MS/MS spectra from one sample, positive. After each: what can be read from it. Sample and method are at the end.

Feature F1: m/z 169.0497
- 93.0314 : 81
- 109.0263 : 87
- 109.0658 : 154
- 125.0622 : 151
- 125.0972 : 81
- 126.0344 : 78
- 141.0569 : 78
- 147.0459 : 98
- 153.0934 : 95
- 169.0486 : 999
Tentative composition C8H9O4+. Retention 2.1 min.

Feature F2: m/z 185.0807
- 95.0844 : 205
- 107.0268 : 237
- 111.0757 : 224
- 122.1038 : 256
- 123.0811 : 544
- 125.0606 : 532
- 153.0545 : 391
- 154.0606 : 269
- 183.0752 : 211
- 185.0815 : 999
C9H13O4+; most likely C9H12O4 as [M+H]+. No structure assigned. Retention 2.2 min.
Candidates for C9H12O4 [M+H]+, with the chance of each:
- 3,4,5-Trimethoxyphenol, COc1cc(O)cc(OC)c1OC 0.08
- 2,3-dimethoxy-5-methylcyclohex-2-ene-1,4-dione, COC1=C(OC)C(=O)C(C)CC1=O 0.04
- something else 0.88
Peaks:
- 153.0545 C8H9O3+ (CH4O lost)
- 125.0606 C7H9O2+ (C2H4O2 lost)
- 123.0811 C8H11O+ (CH2O3 lost)
- 95.0844 C7H11+ (C2H2O4 lost)

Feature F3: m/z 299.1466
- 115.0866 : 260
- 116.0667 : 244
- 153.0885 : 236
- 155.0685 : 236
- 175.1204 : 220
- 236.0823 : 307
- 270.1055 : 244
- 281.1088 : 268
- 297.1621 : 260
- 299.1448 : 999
Losses from the precursor: C6H10O4 to 153.0885. Low-mass fragments fit 115.0866 C5H11N2O+. Retention 2.1 min.

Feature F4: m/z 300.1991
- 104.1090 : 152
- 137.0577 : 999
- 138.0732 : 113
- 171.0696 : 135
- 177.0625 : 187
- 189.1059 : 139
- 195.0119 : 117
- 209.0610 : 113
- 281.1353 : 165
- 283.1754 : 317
Tentative composition C12H30NO7+. This scan alone may not settle the call. Much of the strong signal is not assigned to this ion. Retention 2.1 min.

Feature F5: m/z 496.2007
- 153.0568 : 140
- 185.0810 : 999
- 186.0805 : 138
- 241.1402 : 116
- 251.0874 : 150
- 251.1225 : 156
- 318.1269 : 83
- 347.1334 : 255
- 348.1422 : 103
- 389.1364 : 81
C20H34NO13+; most likely C20H30O13 as [M+NH4]+. No structure assigned. Retention 2.2 min.
Peaks:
- 348.1422 C18H22NO6+ (C2H12O7 lost)
- 347.1334 C15H23O9+ (C5H11NO4 lost)
- 185.0810 C9H13O4+

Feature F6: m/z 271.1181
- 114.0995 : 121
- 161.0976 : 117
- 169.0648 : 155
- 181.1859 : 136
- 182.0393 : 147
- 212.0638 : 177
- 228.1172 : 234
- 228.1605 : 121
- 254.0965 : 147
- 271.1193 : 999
Unassigned. Retention 2.0 min.

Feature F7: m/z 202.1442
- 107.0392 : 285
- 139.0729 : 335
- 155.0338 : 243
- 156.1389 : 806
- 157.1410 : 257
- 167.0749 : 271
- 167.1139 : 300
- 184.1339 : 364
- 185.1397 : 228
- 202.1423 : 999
Composition C10H20NO3+; not identified further. Retention 2.1 min.

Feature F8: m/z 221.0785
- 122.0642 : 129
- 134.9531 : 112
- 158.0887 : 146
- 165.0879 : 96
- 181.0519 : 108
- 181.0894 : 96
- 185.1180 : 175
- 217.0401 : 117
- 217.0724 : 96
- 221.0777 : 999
Composition C10H14NaO4+; not identified further. Another ion of the same compound would help confirm this. Retention 2.2 min.

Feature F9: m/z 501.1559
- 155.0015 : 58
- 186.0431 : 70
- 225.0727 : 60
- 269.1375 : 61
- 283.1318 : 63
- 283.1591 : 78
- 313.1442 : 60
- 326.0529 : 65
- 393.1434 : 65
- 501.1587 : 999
C20H30NaO13+; most likely C20H30O13 as [M+Na]+. No structure assigned. Another ion of the same compound would help confirm this. Retention 2.2 min.
Peaks:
- 501.1587 C20H30NaO13+ (precursor)
- 393.1434 C16H25O11+ (C4H5NaO2 lost)

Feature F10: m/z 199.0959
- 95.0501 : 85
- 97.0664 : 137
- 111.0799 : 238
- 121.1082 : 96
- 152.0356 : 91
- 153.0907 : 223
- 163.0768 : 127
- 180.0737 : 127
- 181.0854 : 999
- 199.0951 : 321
C10H15O4+; most likely C10H14O4 as [M+H]+. No structure assigned. Retention 2.2 min.
Peaks:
- 199.0951 C10H15O4+ (precursor)
- 181.0854 C10H13O3+ (H2O lost)
- 163.0768 C10H11O2+ (2 H2O lost)
- 153.0907 C9H13O2+ (CH2O2 lost)
- 111.0799 C7H11O+ (C3H4O3 lost)
- 97.0664 C6H9O+ (C4H6O3 lost)
- 95.0501 C6H7O+ (C4H8O3 lost)

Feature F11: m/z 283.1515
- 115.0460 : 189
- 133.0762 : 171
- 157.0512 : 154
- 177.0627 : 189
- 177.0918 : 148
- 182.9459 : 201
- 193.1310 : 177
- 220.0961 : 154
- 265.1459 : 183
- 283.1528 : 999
Tentative composition C15H23O5+. This scan alone may not settle the call. Retention 2.1 min.

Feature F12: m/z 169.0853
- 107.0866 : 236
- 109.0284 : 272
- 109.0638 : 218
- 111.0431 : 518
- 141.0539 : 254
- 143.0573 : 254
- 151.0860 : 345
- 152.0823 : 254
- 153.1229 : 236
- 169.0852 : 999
Tentative composition C9H13O3+. Retention 2.0 min.
Candidates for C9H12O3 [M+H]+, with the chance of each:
- 4-(3-oxobutyl)-4H-pyran-3-one, CC(=O)CCC1C=COCC1=O 0.13
- 3-methyl-2-(3-oxobutyl)-2H-furan-5-one, CC(=O)CCC1OC(=O)C=C1C 0.07
- methylhexahydrophthalic anhydride, CC12CCCCC1C(=O)OC2=O 0.07
- something else 0.73
Peaks:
- 169.0852 C9H13O3+ (precursor)
- 141.0539 C7H9O3+ (C2H4 lost)
- 111.0431 C6H7O2+ (C3H6O lost)
- 109.0638 C7H9O+ (C2H4O2 lost)
- 109.0284 C6H5O2+ (C3H8O lost)
- 107.0866 C8H11+ (CH2O3 lost)

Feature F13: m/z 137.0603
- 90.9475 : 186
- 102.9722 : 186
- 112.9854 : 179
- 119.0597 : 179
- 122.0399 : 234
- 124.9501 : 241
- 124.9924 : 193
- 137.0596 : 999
Tentative composition C8H9O2+. This scan alone may not settle the call. Much of the strong signal is not assigned to this ion. Retention 2.2 min.

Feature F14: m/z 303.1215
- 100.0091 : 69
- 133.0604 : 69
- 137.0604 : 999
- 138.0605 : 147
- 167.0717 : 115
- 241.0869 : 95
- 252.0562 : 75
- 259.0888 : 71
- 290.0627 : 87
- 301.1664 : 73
Tentative composition C17H19O5+. Retention 2.1 min.
Peaks:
- 241.0869 C15H13O3+ (C2H6O2 lost)
- 167.0717 C9H11O3+ (C8H8O2 lost)
- 137.0604 C8H9O2+ (C9H10O3 lost)

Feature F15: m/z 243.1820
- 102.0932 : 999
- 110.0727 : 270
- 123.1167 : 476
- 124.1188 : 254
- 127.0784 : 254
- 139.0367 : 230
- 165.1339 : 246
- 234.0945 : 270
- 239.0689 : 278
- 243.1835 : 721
Losses from the precursor: C6H6 to 165.1339. Low-mass fragments fit 102.0932 C5H12NO+. Candidate ion formulas, none certain: C11H23N4O2+ 0.09. Retention 2.0 min.

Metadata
Instrument: maXis
Sample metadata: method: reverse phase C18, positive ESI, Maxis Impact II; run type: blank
Title: Lululemon clothes study
MassIVE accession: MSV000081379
